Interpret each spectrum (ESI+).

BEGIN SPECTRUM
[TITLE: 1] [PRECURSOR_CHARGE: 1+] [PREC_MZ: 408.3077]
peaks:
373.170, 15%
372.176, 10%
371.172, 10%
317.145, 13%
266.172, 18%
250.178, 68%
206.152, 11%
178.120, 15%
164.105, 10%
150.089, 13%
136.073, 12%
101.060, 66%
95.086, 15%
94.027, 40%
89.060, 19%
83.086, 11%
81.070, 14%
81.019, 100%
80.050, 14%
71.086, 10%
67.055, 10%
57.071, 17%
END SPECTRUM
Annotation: By mass alone: 101.060 C5H9O2+, 95.086 C7H11+, 89.060 C4H9O2+, 83.086 C6H11+, 81.070 C6H9+, 80.050 C5H6N+, 71.086 C5H11+, 67.055 C5H7+, 57.071 C4H9+. RT 1971 s.

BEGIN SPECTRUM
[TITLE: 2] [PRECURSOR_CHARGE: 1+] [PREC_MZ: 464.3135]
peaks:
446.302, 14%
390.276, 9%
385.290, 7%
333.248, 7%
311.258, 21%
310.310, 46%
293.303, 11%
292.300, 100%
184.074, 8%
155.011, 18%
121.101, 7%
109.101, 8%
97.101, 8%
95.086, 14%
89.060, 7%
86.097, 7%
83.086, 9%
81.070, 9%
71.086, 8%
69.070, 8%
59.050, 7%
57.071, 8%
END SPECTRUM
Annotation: Likely formula C23H46NO6P ([M+H]+, ion C23H47NO6P+). Class: Glycerophospholipids. RT 1971 s.
Fragment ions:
- m/z 57.071 C4H9+
- m/z 59.050 C3H7O+
- m/z 69.070 C5H9+
- m/z 71.086 C5H11+
- m/z 81.070 C6H9+
- m/z 83.086 C6H11+
- m/z 86.097 C5H12N+
- m/z 95.086 C7H11+
- m/z 97.101 C7H13+
- m/z 109.101 C8H13+
- m/z 121.101 C9H13+
- m/z 155.011 C3H8O5P+
- m/z 184.074 C5H15NO4P+
- m/z 292.300 C20H38N+

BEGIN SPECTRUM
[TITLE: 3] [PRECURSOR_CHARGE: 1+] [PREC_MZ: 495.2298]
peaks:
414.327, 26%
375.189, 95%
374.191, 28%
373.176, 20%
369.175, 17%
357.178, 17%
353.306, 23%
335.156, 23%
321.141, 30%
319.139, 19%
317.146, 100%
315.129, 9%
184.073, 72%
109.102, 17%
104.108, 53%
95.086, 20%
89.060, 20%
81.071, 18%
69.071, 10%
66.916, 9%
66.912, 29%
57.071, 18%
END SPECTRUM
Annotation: By mass alone: 109.102 C8H13+, 104.108 C5H14NO+, 95.086 C7H11+, 89.060 C4H9O2+, 81.071 C6H9+, 57.071 C4H9+. RT 1971 s.

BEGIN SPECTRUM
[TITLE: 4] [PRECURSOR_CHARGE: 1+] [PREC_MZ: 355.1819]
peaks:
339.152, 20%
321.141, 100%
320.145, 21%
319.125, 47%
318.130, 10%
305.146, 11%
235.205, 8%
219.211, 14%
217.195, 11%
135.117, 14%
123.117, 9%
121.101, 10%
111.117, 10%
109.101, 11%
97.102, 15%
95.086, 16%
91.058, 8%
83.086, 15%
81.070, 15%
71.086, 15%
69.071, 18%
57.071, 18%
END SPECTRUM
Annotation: Losses from the precursor: H2O + NH3 to 320.145. By mass alone: 135.117 C10H15+, 123.117 C9H15+, 121.101 C9H13+, 111.117 C8H15+, 109.101 C8H13+, 97.102 C7H13+, 95.086 C7H11+, 83.086 C6H11+, 81.070 C6H9+, 71.086 C5H11+, 69.071 C5H9+. RT 1972 s.

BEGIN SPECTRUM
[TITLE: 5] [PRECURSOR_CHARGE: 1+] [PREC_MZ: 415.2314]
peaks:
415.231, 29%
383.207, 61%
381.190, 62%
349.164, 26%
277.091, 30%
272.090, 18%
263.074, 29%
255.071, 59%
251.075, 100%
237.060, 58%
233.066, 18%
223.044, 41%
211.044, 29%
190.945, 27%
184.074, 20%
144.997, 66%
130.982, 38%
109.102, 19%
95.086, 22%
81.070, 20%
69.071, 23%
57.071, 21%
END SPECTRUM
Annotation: Losses from the precursor: CH4O to 383.207. By mass alone: 109.102 C8H13+, 95.086 C7H11+, 81.070 C6H9+, 69.071 C5H9+. RT 1972 s.

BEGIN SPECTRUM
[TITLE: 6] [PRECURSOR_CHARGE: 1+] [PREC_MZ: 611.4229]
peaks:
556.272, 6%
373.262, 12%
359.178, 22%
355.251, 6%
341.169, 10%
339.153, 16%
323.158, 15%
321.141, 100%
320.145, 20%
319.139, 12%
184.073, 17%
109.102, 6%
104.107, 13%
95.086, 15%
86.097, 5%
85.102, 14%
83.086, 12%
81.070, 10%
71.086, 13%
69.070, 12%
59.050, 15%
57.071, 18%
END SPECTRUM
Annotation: By mass alone: 109.102 C8H13+, 104.107 C5H14NO+, 95.086 C7H11+, 86.097 C5H12N+, 85.102 C6H13+, 83.086 C6H11+, 81.070 C6H9+, 71.086 C5H11+, 69.070 C5H9+, 59.050 C3H7O+, 57.071 C4H9+. RT 1972 s.

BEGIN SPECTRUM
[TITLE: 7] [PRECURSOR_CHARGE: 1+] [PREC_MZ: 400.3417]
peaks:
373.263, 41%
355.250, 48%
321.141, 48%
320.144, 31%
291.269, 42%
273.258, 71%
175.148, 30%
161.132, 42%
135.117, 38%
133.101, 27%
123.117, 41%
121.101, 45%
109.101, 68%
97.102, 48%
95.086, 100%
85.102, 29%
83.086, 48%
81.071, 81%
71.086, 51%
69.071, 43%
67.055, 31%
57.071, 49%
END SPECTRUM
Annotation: Tentatively the lipid MG 20:2 (C23H42O4, [M+NH4]+). RT 1973 s.
Fragment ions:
- m/z 57.071 C4H9+
- m/z 67.055 C5H7+
- m/z 69.071 C5H9+
- m/z 71.086 C5H11+
- m/z 81.071 C6H9+
- m/z 83.086 C6H11+
- m/z 85.102 C6H13+
- m/z 95.086 C7H11+
- m/z 97.102 C7H13+
- m/z 109.101 C8H13+
- m/z 121.101 C9H13+
- m/z 123.117 C9H15+
- m/z 133.101 C10H13+
- m/z 135.117 C10H15+
- m/z 161.132 C12H17+
- m/z 175.148 C13H19+
- m/z 273.258 C20H33+
- m/z 291.269 C20H35O+

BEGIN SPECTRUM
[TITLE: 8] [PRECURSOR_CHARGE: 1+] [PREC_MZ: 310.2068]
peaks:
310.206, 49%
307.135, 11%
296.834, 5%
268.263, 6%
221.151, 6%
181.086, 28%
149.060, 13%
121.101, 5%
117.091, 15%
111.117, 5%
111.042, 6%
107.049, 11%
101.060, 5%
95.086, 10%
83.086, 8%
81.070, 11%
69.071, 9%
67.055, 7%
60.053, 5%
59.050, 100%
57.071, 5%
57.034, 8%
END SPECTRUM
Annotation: Ion formula probably C16H30NaO4+. What was isolated is the M+1 isotope of that ion. RT 1973 s.

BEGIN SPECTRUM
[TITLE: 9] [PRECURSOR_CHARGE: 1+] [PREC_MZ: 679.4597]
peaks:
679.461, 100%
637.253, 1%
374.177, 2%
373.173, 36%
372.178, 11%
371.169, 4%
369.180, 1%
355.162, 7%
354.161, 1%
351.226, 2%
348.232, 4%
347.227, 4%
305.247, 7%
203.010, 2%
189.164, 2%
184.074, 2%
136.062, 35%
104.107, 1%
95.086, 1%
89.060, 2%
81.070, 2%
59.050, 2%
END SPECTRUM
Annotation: [M+Na]+ of C33H68O12, probably PPG (11), CC(O)COC(C)COC(C)COC(C)COC(C)COC(C)COC(C)COC(C)COC(C)COC(C)COC(C)CO. Class: Organooxygen compounds. Another ion of the same compound would help confirm this. RT 1973 s.
Fragment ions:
- m/z 59.050 C3H7O+
- m/z 81.070 C6H9+
- m/z 89.060 C4H9O2+ (*COC(C)CO)
- m/z 95.086 C7H11+
- m/z 189.164 C14H21+
- m/z 355.162 C14H27O10+
- m/z 373.173 C14H29O11+
- m/z 679.461 C33H68NaO12+ (precursor)

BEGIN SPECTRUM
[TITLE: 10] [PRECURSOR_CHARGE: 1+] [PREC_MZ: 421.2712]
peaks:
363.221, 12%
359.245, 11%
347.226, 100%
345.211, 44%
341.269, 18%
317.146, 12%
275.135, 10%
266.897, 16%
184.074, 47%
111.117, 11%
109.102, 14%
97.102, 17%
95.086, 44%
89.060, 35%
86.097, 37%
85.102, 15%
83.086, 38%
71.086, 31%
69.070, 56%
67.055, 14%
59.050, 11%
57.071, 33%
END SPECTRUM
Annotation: By mass alone: 111.117 C8H15+, 109.102 C8H13+, 97.102 C7H13+, 95.086 C7H11+, 89.060 C4H9O2+, 86.097 C5H12N+, 85.102 C6H13+, 83.086 C6H11+, 71.086 C5H11+, 69.070 C5H9+, 67.055 C5H7+, 59.050 C3H7O+, 57.071 C4H9+. RT 1973 s.

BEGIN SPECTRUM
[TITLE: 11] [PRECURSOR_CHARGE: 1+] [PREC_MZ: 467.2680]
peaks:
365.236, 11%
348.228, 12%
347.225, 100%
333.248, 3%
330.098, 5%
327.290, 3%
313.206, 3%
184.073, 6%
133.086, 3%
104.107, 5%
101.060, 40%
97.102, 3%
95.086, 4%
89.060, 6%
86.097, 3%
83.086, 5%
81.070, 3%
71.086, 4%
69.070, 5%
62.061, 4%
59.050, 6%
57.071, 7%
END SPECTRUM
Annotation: By mass alone: 104.107 C5H14NO+, 101.060 C5H9O2+, 89.060 C4H9O2+, 83.086 C6H11+, 59.050 C3H7O+. Formula candidates: C23H39N4O4S+, score 0.12. RT 1974 s.

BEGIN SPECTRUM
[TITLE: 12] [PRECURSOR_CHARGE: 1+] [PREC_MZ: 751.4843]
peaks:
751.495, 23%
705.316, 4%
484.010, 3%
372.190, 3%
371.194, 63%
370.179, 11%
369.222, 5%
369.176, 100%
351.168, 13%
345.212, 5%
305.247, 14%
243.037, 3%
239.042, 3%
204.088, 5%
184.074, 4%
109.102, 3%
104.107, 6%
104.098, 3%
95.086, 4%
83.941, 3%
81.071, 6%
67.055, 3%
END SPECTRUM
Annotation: By mass alone: 104.107 C5H14NO+, 81.071 C6H9+. RT 1974 s.

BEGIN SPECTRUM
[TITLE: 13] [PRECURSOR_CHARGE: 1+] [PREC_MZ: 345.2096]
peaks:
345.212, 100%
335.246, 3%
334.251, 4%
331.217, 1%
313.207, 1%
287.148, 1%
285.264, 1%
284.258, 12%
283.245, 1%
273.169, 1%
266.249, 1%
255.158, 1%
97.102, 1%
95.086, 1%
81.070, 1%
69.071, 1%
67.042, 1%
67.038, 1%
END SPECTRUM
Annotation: By mass alone: 97.102 C7H13+, 95.086 C7H11+, 81.070 C6H9+, 69.071 C5H9+. RT 1974 s.

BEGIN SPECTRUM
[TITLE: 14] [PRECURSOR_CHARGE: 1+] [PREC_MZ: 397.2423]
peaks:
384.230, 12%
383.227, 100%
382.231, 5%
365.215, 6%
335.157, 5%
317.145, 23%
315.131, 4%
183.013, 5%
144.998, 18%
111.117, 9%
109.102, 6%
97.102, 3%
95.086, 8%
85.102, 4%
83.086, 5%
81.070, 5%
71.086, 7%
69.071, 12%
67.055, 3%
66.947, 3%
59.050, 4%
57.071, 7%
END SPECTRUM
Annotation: By mass alone: 111.117 C8H15+, 109.102 C8H13+, 95.086 C7H11+, 83.086 C6H11+, 71.086 C5H11+, 69.071 C5H9+, 57.071 C4H9+. RT 1974 s.

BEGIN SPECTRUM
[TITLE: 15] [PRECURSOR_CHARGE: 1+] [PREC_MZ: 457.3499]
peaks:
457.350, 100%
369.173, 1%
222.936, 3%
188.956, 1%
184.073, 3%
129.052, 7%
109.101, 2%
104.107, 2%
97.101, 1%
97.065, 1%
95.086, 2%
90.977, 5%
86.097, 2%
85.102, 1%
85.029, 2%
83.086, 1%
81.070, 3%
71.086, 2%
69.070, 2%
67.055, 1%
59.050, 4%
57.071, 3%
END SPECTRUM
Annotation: By mass alone: 109.101 C8H13+, 104.107 C5H14NO+, 97.101 C7H13+, 97.065 C6H9O+, 95.086 C7H11+, 86.097 C5H12N+, 85.102 C6H13+, 85.029 C4H5O2+, 83.086 C6H11+, 81.070 C6H9+, 71.086 C5H11+, 69.070 C5H9+, 67.055 C5H7+, 59.050 C3H7O+, 57.071 C4H9+. RT 1974 s.

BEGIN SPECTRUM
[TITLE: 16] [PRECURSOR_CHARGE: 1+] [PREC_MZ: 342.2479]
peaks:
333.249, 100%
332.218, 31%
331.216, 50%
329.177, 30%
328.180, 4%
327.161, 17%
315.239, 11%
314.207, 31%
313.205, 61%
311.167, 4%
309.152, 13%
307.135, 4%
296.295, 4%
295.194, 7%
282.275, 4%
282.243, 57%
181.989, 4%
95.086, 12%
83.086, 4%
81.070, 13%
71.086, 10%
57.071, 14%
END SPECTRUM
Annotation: Ion formula probably C15H36NO7+. This spectrum alone may not be enough to confirm it. Much of the strong signal is not assigned to this ion. RT 1975 s.

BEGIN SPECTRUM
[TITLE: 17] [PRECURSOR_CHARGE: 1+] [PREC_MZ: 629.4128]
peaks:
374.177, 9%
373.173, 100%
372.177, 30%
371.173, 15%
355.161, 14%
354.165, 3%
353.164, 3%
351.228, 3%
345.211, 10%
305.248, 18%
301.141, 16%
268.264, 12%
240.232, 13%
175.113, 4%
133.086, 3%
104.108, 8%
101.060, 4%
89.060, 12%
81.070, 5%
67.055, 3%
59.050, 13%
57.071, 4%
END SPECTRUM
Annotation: By mass alone: 104.108 C5H14NO+, 89.060 C4H9O2+, 59.050 C3H7O+. RT 1975 s.

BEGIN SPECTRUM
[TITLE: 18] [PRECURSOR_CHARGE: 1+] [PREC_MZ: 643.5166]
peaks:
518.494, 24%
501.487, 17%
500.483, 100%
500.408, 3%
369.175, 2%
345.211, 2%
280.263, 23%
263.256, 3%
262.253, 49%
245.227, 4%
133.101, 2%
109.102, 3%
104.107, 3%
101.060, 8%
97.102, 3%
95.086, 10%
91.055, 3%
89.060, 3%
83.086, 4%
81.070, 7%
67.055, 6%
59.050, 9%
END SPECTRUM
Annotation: Tentatively CCCCCCCCCC=CCCC=CC(O)C(COP(=O)(O)CCN)NC(=O)CCCCCCCCCCCCCCC or a related isomer (C36H71N2O5P, [M+H]+). Class: Sphingolipids. RT 1975 s.
Structure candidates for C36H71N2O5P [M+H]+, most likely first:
- CCCCCCCCCC=CCCC=CC(O)C(COP(=O)(O)CCN)NC(=O)CCCCCCCCCCCCCCC, p=38%
- none of these, p=62%
Fragment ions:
- m/z 59.050 C3H7O+
- m/z 67.055 C5H7+
- m/z 81.070 C6H9+
- m/z 95.086 C7H11+
- m/z 101.060 C5H9O2+
- m/z 262.253 C18H32N+
- m/z 500.483 C34H62NO+
- m/z 518.494 C34H64NO2+

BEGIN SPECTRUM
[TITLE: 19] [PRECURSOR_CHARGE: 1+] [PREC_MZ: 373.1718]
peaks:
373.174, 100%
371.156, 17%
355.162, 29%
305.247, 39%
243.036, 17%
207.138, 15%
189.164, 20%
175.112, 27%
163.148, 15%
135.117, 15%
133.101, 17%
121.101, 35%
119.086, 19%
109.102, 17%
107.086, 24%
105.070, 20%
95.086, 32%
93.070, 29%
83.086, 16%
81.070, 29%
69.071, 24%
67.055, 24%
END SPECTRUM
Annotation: Losses from the precursor: H2O to 355.162. By mass alone: 135.117 C10H15+, 133.101 C10H13+, 121.101 C9H13+, 119.086 C9H11+, 109.102 C8H13+, 107.086 C8H11+, 105.070 C8H9+, 95.086 C7H11+, 93.070 C7H9+, 83.086 C6H11+, 81.070 C6H9+, 69.071 C5H9+, 67.055 C5H7+. RT 1975 s.

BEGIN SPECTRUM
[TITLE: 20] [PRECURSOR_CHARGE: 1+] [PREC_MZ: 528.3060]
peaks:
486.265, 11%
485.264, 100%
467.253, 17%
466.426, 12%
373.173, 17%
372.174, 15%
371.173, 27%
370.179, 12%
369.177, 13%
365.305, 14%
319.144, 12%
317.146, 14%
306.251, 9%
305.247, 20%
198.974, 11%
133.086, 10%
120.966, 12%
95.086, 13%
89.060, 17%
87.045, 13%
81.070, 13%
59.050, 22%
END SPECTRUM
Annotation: Probably LPE 20:2, C25H48NO7P, as [M+Na]+. RT 1976 s.
Fragment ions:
- m/z 59.050 C3H7O+
- m/z 81.070 C6H9+
- m/z 87.045 C4H7O2+
- m/z 95.086 C7H11+
- m/z 305.247 C20H33O2+
- m/z 467.253 C23H41NaO6P+
- m/z 485.264 C23H43NaO7P+

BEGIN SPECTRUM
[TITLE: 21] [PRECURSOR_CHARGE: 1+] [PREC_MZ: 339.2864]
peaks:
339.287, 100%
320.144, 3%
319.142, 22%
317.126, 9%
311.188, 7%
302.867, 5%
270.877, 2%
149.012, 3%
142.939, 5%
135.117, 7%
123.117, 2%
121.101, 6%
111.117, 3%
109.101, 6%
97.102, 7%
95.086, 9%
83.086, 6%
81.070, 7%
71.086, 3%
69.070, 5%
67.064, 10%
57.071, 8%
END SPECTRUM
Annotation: By mass alone: 135.117 C10H15+, 123.117 C9H15+, 121.101 C9H13+, 111.117 C8H15+, 109.101 C8H13+, 97.102 C7H13+, 95.086 C7H11+, 83.086 C6H11+, 81.070 C6H9+, 71.086 C5H11+, 69.070 C5H9+, 57.071 C4H9+. RT 1976 s.

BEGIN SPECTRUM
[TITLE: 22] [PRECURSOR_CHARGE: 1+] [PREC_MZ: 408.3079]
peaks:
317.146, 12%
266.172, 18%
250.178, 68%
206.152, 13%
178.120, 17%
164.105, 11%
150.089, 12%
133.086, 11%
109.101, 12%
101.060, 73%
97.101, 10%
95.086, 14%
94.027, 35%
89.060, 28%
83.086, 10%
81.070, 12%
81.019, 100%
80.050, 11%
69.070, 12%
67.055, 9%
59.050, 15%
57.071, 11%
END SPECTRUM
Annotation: By mass alone: 109.101 C8H13+, 101.060 C5H9O2+, 97.101 C7H13+, 95.086 C7H11+, 89.060 C4H9O2+, 83.086 C6H11+, 81.070 C6H9+, 80.050 C5H6N+, 69.070 C5H9+, 67.055 C5H7+, 59.050 C3H7O+, 57.071 C4H9+. RT 1976 s.

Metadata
Organism: Bathymodiolus azoricus
Mass spectrometer: Q Exactive
Study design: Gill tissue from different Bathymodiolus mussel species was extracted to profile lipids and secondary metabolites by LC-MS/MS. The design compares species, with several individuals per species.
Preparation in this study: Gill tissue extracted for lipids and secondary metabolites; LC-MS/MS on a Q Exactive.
Sample metadata: material: gill tissue
Data set: Bathymodiolus comp
